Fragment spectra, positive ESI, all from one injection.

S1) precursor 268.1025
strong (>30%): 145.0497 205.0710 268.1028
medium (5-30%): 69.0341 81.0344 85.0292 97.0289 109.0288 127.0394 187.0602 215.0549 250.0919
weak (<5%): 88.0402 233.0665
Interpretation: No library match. No formula scored well. By mass alone: 127.0394 C6H7O3+, 97.0289 C5H5O2+, 85.0292 C4H5O2+, 81.0344 C5H5O+, 69.0341 C4H5O+. Eluted at 9.1 min.

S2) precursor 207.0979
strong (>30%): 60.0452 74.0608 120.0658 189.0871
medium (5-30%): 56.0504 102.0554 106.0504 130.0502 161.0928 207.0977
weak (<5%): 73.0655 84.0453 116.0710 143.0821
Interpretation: Main product ions: 120.0658 C4H10NO3+, 60.0452 C2H6NO+. [M+H]+ of C7H14N2O5; probably Serinylthreonine, CC(O)C(NC(=O)C(N)CO)C(=O)O or a near isomer. Confidence 0.71. Eluted at 9.5 min.
Chance of each structure for C7H14N2O5 [M+H]+: 71% Serinylthreonine, CC(O)C(NC(=O)C(N)CO)C(=O)O | 29% other

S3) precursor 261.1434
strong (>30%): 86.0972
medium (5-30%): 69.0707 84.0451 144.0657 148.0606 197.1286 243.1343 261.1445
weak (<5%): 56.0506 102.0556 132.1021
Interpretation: Fragment formulas: 243.1343 C11H19N2O4+, 197.1286 C10H17N2O2+, 148.0606 C5H10NO4+, 144.0657 C6H10NO3+, 86.0972 C5H12N+, 69.0707 C5H9+. [M+H]+ of C11H20N2O5; probably Leu-Glu, CC(C)CC(N)C(=O)NC(CCC(=O)O)C(=O)O or a near isomer. Likely class: Carboxylic acids and derivatives. Confidence 0.85. The spectrum may be mixed. Eluted at 9.5 min.
Chance of each structure for C11H20N2O5 [M+H]+: 85% Leu-Glu, CC(C)CC(N)C(=O)NC(CCC(=O)O)C(=O)O | 15% other

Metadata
Organism: Homo sapiens
Instrument: Thermo Q Exactive HF hybrid Orbitrap
Preparation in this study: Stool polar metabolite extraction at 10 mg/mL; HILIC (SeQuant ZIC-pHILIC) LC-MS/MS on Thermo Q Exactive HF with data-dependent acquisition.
Sample metadata: clinical group: peanut allergic; material: feces; time: infancy; allergic infant: Allergic infant; chromatography: HILIC; SeQuant ZIC-pHILIC (150 x 2.1 mm,5um)
Project: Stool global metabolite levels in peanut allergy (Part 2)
